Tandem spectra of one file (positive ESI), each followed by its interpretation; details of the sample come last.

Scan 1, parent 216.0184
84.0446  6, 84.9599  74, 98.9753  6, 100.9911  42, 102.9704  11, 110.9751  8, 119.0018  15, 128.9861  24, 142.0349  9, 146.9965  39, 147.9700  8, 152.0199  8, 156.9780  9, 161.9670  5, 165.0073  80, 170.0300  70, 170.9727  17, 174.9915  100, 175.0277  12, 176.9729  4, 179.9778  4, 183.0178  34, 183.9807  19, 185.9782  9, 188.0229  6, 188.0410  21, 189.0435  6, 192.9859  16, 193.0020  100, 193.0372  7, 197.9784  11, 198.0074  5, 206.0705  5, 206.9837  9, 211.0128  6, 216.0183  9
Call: Probably not a sample metabolite as such: calcium adduct ion, CaC6H10NO5+. It comes off at 0.4 min.

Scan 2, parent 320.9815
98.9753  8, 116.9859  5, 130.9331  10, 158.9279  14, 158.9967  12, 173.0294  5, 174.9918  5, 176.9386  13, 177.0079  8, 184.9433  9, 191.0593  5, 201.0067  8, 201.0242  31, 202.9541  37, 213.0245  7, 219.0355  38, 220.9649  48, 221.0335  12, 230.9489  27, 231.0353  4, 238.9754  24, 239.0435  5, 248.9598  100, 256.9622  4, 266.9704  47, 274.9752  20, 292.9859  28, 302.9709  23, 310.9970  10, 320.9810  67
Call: Reads as inorganic or metal-containing ion. It comes off at 0.4 min.

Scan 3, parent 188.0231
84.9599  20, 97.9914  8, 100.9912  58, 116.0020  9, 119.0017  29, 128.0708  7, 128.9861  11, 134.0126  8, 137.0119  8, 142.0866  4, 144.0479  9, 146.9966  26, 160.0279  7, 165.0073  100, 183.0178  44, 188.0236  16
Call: Probably not a sample metabolite as such: calcium adduct ion, CaC5H10NO4+. It comes off at 0.4 min.

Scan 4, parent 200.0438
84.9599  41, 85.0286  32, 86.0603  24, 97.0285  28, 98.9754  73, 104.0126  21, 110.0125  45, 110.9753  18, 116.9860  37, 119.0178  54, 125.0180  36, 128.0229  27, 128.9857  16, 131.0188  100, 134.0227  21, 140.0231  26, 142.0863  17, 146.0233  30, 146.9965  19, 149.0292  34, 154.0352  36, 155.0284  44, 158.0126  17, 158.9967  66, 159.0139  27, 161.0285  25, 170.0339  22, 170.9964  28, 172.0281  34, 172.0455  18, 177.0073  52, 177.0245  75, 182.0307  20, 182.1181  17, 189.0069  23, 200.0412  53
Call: Losses from the precursor: CH2O to 170.0339, C2H4O2 to 140.0231. By mass alone: 97.0285 C5H5O2+. Formula: undetermined. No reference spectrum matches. It comes off at 0.4 min.

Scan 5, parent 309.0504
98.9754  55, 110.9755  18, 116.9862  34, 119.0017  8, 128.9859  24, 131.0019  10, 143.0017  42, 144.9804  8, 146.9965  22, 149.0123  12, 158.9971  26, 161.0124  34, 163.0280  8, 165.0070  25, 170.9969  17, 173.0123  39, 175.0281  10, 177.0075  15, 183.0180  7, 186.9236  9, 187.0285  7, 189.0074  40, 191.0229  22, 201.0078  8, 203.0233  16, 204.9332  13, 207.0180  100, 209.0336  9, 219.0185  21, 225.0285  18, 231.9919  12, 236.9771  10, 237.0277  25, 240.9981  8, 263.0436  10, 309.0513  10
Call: Reads as metal adduct ion. It comes off at 0.4 min.

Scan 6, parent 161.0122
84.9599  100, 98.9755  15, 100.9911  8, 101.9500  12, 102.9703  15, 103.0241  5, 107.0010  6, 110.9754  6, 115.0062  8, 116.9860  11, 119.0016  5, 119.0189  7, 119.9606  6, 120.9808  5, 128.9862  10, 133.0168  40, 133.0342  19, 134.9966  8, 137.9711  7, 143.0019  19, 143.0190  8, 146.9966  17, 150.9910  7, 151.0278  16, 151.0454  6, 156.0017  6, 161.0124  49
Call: Probably not a sample metabolite as such: magnesium adduct ion, MgC4H9O3S+. It comes off at 0.4 min.

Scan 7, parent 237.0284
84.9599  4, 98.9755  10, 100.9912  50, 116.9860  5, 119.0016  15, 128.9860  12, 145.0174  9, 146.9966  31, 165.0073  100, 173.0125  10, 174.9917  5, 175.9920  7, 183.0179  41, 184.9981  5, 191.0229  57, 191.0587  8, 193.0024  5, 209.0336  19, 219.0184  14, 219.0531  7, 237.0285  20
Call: Probably not a sample metabolite as such: calcium adduct ion, CaC6H13O7+. It comes off at 0.4 min.

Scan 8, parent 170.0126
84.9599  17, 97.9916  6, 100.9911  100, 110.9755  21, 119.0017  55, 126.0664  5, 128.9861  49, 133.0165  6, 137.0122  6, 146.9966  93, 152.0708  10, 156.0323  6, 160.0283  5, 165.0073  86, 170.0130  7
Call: Probably not a sample metabolite as such: calcium adduct ion, CaC5H8NO3+. It comes off at 0.4 min.

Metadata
Source given for the study: Homo sapiens
Acquired on: Q Exactive
Study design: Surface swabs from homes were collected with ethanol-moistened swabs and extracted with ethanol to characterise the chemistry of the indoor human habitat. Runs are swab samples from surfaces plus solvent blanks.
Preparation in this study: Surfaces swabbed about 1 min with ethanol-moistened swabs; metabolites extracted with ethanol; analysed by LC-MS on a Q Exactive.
Material: surface swab
Setting: house
Extract: ethanol
Dataset: Homechem LCMS data
Tags: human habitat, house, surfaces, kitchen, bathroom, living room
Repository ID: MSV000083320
